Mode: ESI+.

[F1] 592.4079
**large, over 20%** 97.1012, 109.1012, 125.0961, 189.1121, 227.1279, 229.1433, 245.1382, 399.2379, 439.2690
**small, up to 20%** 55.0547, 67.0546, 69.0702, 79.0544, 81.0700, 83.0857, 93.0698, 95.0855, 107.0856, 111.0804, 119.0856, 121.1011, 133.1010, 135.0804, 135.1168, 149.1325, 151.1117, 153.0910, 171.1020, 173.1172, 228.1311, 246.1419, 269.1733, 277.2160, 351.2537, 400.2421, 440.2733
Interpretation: Small ions: 171.1020 C9H15O3+, 149.1325 C11H17+, 135.1168 C10H15+, 133.1010 C10H13+, 121.1011 C9H13+, 119.0856 C9H11+, 109.1012 C8H13+, 107.0856 C8H11+, 97.1012 C7H13+, 95.0855 C7H11+, 93.0698 C7H9+, 83.0857 C6H11+, 81.0700 C6H9+, 79.0544 C6H7+, 69.0702 C5H9+, 67.0546 C5H7+, 55.0547 C4H7+. Formula: undetermined. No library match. RT 203 s.

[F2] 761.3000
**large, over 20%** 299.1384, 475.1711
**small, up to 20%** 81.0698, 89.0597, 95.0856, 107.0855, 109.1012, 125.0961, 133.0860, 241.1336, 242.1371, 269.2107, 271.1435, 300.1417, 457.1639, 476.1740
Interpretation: C39H45N4O12+; most likely C39H44N4O12 as [M+H]+. No structure assigned. Class: Tetrapyrroles and derivatives. RT 204 s.
Peak formulas, by exact mass: 475.1711 C23H27N2O9+; 299.1384 C17H19N2O3+; 241.1336 C15H17N2O+; 133.0860 C6H13O3+; 89.0597 C4H9O2+
Possible structures for C39H44N4O12 [M+H]+ (probability): 25% Bilirubin glucuronide, C=CC1=C(C)C(=Cc2[nH]c(Cc3[nH]c(C=C4NC(=O)C(C)=C4C=C)c(C)c3CCC(=O)O)c(CCC(=O)OC3OC(C(=O)O)C(O)C(O)C3O)c2C)NC1=O; 21% mono(glucosyluronic acid)bilirubin, C=CC1=C(C)C(=Cc2[nH]c(Cc3[nH]c(C=C4NC(=O)C(C)=C4C=C)c(C)c3CCC(=O)OC3OC(C(=O)O)C(O)C(O)C3O)c(CCC(=O)O)c2C)NC1=O; 6% C=CC1=C(C)C(=Cc2[nH]c(Cc3[nH]c(C=C4NC(=O)C(C)=C4C=C)c(C)c3CCC(=O)O)c(CCC(=O)OC3C(O)OC(C(=O)O)C(O)C3O)c2C)NC1=O; 48% not listed

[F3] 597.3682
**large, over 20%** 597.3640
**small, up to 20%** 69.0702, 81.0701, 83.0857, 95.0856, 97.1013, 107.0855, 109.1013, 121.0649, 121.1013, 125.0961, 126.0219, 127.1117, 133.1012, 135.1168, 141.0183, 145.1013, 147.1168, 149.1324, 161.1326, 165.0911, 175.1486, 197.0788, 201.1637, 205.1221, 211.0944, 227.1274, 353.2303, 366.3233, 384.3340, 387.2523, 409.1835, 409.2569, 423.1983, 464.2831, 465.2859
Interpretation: Small ions: 161.1326 C12H17+, 149.1324 C11H17+, 147.1168 C11H15+, 145.1013 C11H13+, 135.1168 C10H15+, 133.1012 C10H13+, 121.1013 C9H13+, 109.1013 C8H13+, 107.0855 C8H11+, 97.1013 C7H13+, 95.0856 C7H11+, 83.0857 C6H11+, 81.0701 C6H9+, 69.0702 C5H9+. Formula: undetermined. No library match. RT 205 s.

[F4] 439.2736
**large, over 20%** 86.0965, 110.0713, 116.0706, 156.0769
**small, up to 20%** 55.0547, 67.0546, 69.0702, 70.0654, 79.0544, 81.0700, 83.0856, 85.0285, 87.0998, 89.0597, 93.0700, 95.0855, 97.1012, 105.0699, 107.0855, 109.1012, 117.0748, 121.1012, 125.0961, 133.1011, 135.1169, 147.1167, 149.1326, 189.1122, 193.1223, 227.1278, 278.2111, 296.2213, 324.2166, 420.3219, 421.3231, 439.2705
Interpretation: Small ions: 116.0706 C5H10NO2+, 107.0855 C8H11+, 97.1012 C7H13+, 95.0855 C7H11+, 93.0700 C7H9+, 86.0965 C5H12N+, 83.0856 C6H11+, 81.0700 C6H9+, 70.0654 C4H8N+, 69.0702 C5H9+, 67.0546 C5H7+. Commonly read as 86.0965 (leucine or isoleucine immonium), 70.0654 (proline immonium), though other structures fit. Formula: undetermined. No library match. RT 205 s.

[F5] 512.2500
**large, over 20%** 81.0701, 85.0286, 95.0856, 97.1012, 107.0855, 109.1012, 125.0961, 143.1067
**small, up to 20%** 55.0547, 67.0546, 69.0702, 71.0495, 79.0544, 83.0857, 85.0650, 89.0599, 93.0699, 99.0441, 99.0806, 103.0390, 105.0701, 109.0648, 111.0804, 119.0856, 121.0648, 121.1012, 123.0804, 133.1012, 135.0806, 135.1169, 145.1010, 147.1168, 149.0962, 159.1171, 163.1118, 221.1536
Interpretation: Small ions: 159.1171 C12H15+, 147.1168 C11H15+, 145.1010 C11H13+, 135.1169 C10H15+, 133.1012 C10H13+, 121.1012 C9H13+, 119.0856 C9H11+, 109.1012 C8H13+, 107.0855 C8H11+, 105.0701 C8H9+, 103.0390 C4H7O3+, 97.1012 C7H13+, 95.0856 C7H11+, 93.0699 C7H9+, 89.0599 C4H9O2+, 85.0286 C4H5O2+, 83.0857 C6H11+, 81.0701 C6H9+, 79.0544 C6H7+, 71.0495 C4H7O+, 69.0702 C5H9+, 67.0546 C5H7+, 55.0547 C4H7+. Tentative formulas, best first: C25H38NO10+ 0.31. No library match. RT 205 s.

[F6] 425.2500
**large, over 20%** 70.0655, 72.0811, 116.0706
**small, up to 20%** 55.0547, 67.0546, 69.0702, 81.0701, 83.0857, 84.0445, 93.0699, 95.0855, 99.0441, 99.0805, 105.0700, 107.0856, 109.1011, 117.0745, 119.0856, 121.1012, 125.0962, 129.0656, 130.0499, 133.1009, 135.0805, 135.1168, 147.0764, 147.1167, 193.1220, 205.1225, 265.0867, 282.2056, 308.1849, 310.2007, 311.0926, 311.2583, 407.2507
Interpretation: Small ions: 147.1167 C11H15+, 147.0764 C5H11N2O3+, 130.0499 C5H8NO3+, 129.0656 C5H9N2O2+, 116.0706 C5H10NO2+, 109.1011 C8H13+, 107.0856 C8H11+, 95.0855 C7H11+, 93.0699 C7H9+, 81.0701 C6H9+, 72.0811 C4H10N+, 70.0655 C4H8N+, 55.0547 C4H7+. Commonly read as 70.0655 (proline immonium), though other structures fit. Tentative formulas, best first: C18H37N2O9+ 0.14. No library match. RT 205 s.

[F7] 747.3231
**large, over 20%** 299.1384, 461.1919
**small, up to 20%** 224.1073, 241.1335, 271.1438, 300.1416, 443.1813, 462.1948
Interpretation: [M+H]+ of C39H46N4O11; a weak lead is C=CC1=C(C)C(=Cc2[nH]c(Cc3[nH]c(C=C4NC(=O)C(C)=C4C=C)c(C)c3CCC(=O)OCC3OC(O)C(O)C(O)C3O)c(CCC(=O)O)c2C)NC1=O or something close to it. RT 206 s.
Peak formulas, by exact mass: 461.1919 C23H29N2O8+; 299.1384 C17H19N2O3+; 241.1335 C15H17N2O+
Possible structures for C39H46N4O11 [M+H]+ (probability): 8% C=CC1=C(C)C(=Cc2[nH]c(Cc3[nH]c(C=C4NC(=O)C(C)=C4C=C)c(C)c3CCC(=O)OCC3OC(O)C(O)C(O)C3O)c(CCC(=O)O)c2C)NC1=O; 8% C=CC1=C(C)C(=Cc2[nH]c(Cc3[nH]c(C=C4NC(=O)C(C)=C4C=C)c(C)c3CCC(=O)O)c(CCC(=O)OC3OC(CO)C(O)C(O)C3O)c2C)NC1=O; 3% C=CC1=C(C)C(=Cc2[nH]c(Cc3[nH]c(C=C4NC(=O)C(C)=C4C=C)c(C)c3CCC(=O)O)c(CCC(=O)OC3C(O)OC(CO)C(O)C3O)c2C)NC1=O (in silico); 81% not listed

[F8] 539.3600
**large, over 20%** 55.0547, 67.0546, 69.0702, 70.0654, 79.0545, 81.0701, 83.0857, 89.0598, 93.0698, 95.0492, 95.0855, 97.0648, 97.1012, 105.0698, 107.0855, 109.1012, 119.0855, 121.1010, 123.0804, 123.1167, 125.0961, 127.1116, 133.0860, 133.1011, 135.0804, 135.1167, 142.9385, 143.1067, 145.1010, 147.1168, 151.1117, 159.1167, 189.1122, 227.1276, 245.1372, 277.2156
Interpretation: Small ions: 159.1167 C12H15+, 147.1168 C11H15+, 145.1010 C11H13+, 135.1167 C10H15+, 133.1011 C10H13+, 123.1167 C9H15+, 121.1010 C9H13+, 119.0855 C9H11+, 109.1012 C8H13+, 107.0855 C8H11+, 105.0698 C8H9+, 97.1012 C7H13+, 95.0855 C7H11+, 93.0698 C7H9+, 89.0598 C4H9O2+, 83.0857 C6H11+, 81.0701 C6H9+, 79.0545 C6H7+, 70.0654 C4H8N+, 69.0702 C5H9+, 67.0546 C5H7+, 55.0547 C4H7+. Commonly read as 89.0598 (polyethylene glycol unit), 70.0654 (proline immonium), though other structures fit. Formula: undetermined. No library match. RT 206 s.

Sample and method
Species: Homo sapiens
MS platform: Q Exactive
Time: day 9
Extract: ethanol-water (9:1)
Material: feces
Method: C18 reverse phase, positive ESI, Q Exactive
